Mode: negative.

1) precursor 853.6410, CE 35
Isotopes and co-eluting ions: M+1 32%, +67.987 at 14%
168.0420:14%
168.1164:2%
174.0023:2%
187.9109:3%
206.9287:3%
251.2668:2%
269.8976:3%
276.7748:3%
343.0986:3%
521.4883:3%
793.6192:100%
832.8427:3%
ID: Probably PE-Cer 44:4;O2, C46H87N2O6P, as [M+CH3COO]-. RT = 7.8 min.
Peaks: 793.6192: C46H86N2O6P- | 168.0420: C4H11NO4P-

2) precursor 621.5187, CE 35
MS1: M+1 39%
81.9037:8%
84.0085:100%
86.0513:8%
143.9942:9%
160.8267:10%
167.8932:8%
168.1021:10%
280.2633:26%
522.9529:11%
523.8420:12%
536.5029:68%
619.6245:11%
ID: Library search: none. Tentative formulas, best first: C37H69N2O5- (52% of fragment height). The first would be C35H66N2O3 as [M+CH3COO]-. Under C37H69N2O5-: assigned ions: 536.5029 C34H66NO3-, 280.2633 C18H34NO-, 168.1021 C9H14NO2-, 84.0085 C3H2NO2-. RT = 7.8 min

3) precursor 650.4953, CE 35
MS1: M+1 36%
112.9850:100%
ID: Tentatively the lipid Cer 34:1;O2 (C34H67NO3, [M+CF3COO]-). Another ion of the same compound would help confirm this. RT = 7.8 min.
Peaks: 112.9850: C2F3O2-

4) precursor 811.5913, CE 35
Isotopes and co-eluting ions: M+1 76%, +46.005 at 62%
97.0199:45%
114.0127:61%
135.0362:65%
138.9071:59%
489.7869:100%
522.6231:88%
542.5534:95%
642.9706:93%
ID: Tentative composition C43H85N2NaO8P-. Another ion of the same compound would help confirm this. RT = 7.8 min

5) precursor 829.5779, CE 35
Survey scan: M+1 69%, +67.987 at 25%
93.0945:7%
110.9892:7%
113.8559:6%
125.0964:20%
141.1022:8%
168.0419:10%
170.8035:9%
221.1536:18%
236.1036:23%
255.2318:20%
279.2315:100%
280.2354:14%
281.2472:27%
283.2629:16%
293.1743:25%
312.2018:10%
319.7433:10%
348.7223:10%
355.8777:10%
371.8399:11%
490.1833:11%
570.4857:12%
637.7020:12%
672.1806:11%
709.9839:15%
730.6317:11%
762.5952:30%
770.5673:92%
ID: Tentative composition C47H82NaO10-. Another ion of the same compound would help confirm this. RT = 7.8 min.
Peaks: 770.5673: C47H78O8-• | 762.5952: C46H82O8-• | 293.1743: C17H25O4- | 283.2629: C18H35O2- | 281.2472: C18H33O2- | 279.2315: C18H31O2- | 255.2318: C16H31O2- | 236.1036: C13H16O4-• | 221.1536: C14H21O2- | 168.0419: C8H8O4-• | 125.0964: C8H13O-

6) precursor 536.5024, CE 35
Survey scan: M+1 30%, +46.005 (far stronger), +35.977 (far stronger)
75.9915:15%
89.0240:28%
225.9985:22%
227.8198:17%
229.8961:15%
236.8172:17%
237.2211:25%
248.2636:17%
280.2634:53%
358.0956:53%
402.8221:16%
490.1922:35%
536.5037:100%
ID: Likely formula C34H67NO3 ([M-H]-, ion C34H66NO3-). RT = 7.8 min

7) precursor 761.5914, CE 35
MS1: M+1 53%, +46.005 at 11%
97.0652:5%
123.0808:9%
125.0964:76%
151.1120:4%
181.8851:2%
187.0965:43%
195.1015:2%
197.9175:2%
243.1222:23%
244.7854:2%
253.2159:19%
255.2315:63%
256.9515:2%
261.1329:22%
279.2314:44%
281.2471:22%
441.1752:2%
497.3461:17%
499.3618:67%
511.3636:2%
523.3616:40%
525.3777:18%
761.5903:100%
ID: Tentative composition C46H81O8-. RT = 7.8 min.
Peaks: 761.5903: precursor | 525.3777: C30H53O7- | 523.3616: C30H51O7- | 499.3618: C28H51O7- | 497.3461: C28H49O7- | 281.2471: C18H33O2- | 279.2314: C18H31O2- | 261.1329: C12H21O6- | 255.2315: C16H31O2- | 253.2159: C16H29O2- | 243.1222: C12H19O5- | 187.0965: C9H15O4- | 151.1120: C10H15O- | 125.0964: C8H13O- | 123.0808: C8H11O- | 97.0652: C6H9O-

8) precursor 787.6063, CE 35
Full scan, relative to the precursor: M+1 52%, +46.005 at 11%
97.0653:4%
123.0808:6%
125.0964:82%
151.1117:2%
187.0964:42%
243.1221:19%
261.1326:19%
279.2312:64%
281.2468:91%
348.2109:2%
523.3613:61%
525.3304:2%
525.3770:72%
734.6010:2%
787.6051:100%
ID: Tentative composition C48H83O8-. RT = 7.8 min.
Peaks: 787.6051: precursor | 525.3770: C30H53O7- | 523.3613: C30H51O7- | 281.2468: C18H33O2- | 279.2312: C18H31O2- | 261.1326: C12H21O6- | 243.1221: C12H19O5- | 187.0964: C9H15O4- | 125.0964: C8H13O- | 123.0808: C8H11O- | 97.0653: C6H9O-

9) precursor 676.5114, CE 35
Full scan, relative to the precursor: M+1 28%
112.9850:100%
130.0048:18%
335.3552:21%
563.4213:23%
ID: Tentative composition C38H71NNaO7-. Another ion of the same compound would help confirm this. RT = 7.9 min.
Peaks: 112.9850: C2H2NaO4-

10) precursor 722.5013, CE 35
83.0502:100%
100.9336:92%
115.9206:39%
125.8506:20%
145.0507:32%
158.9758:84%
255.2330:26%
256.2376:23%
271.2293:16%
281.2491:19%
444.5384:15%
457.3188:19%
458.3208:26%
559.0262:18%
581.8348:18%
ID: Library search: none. Formula: undetermined. The spectrum may be mixed. RT = 7.9 min

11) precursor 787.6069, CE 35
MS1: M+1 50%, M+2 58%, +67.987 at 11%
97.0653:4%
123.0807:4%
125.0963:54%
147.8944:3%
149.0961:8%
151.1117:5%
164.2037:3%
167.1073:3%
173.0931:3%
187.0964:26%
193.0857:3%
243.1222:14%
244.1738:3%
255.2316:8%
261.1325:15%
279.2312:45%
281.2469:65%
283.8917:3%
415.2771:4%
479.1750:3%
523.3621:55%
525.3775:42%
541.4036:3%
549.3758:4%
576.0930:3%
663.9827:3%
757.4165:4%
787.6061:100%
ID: Tentative composition C48H83O8-. RT = 7.9 min.
Peaks: 787.6061: precursor | 549.3758: C32H53O7- | 525.3775: C30H53O7- | 523.3621: C30H51O7- | 281.2469: C18H33O2- | 279.2312: C18H31O2- | 261.1325: C12H21O6- | 255.2316: C16H31O2- | 243.1222: C12H19O5- | 193.0857: C11H13O3- | 187.0964: C9H15O4- | 167.1073: C10H15O2- | 151.1117: C10H15O- | 149.0961: C10H13O- | 125.0963: C8H13O- | 123.0807: C8H11O- | 97.0653: C6H9O-

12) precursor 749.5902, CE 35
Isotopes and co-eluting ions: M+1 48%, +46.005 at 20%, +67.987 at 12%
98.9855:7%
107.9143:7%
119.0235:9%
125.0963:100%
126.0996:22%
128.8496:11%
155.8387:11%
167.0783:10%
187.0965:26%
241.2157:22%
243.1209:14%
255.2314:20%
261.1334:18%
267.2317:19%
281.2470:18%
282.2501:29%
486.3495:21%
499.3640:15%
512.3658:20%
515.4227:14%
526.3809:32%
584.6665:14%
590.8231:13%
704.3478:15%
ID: Ion formula C45H81O8-; adduct and structure open. This scan alone may not settle the call. RT = 7.9 min

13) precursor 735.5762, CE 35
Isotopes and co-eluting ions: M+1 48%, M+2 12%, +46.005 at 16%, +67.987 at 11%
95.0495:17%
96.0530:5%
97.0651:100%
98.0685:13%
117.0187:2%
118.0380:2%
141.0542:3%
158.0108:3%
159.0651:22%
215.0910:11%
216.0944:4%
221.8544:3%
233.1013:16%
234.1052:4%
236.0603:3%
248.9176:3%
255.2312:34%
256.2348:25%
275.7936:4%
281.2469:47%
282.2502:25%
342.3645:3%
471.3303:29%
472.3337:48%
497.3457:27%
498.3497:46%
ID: Tentative composition C44H79O8-. RT = 7.9 min.
Peaks: 497.3457: C28H49O7- | 471.3303: C26H47O7- | 281.2469: C18H33O2- | 255.2312: C16H31O2- | 233.1013: C10H17O6- | 215.0910: C10H15O5- | 159.0651: C7H11O4- | 97.0651: C6H9O- | 95.0495: C6H7O-

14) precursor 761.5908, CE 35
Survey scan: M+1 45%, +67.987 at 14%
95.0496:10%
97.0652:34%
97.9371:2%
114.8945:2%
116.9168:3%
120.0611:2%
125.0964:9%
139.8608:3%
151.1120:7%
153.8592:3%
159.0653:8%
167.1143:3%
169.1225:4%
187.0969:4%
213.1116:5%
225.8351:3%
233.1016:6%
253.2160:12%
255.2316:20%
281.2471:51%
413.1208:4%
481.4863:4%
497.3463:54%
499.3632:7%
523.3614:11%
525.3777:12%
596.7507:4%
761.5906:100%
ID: Tentative composition C46H81O8-. RT = 7.9 min.
Peaks: 761.5906: precursor | 525.3777: C30H53O7- | 523.3614: C30H51O7- | 497.3463: C28H49O7- | 281.2471: C18H33O2- | 255.2316: C16H31O2- | 253.2160: C16H29O2- | 233.1016: C10H17O6- | 213.1116: C11H17O4- | 187.0969: C9H15O4- | 169.1225: C10H17O2- | 159.0653: C7H11O4- | 151.1120: C10H15O- | 125.0964: C8H13O- | 97.0652: C6H9O- | 95.0496: C6H7O-

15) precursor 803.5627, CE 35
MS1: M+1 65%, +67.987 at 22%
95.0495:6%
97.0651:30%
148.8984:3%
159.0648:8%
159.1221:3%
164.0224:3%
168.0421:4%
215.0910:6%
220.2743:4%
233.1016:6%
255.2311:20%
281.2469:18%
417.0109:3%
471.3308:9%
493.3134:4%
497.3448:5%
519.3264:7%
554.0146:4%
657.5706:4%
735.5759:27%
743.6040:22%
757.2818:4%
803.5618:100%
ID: Tentative composition C45H80NaO10-. RT = 7.9 min.
Peaks: 803.5618: precursor | 735.5759: C44H79O8- | 519.3264: C28H48NaO7- | 471.3308: C26H47O7- | 281.2469: C18H33O2- | 255.2311: C16H31O2- | 233.1016: C10H17O6- | 215.0910: C10H15O5- | 168.0421: C8H8O4-• | 159.0648: C7H11O4- | 97.0651: C6H9O- | 95.0495: C6H7O-

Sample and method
Organism: Homo sapiens
Mass spectrometer: Obitrap ID-X Tribrid
Material: tibial bone
Decomposition stage: Fresh
Clinical group: deceased body donor
Time: 2-10 days (fresh, pre-placement)
Method: HILIC, negative ESI, metabolomics
Project: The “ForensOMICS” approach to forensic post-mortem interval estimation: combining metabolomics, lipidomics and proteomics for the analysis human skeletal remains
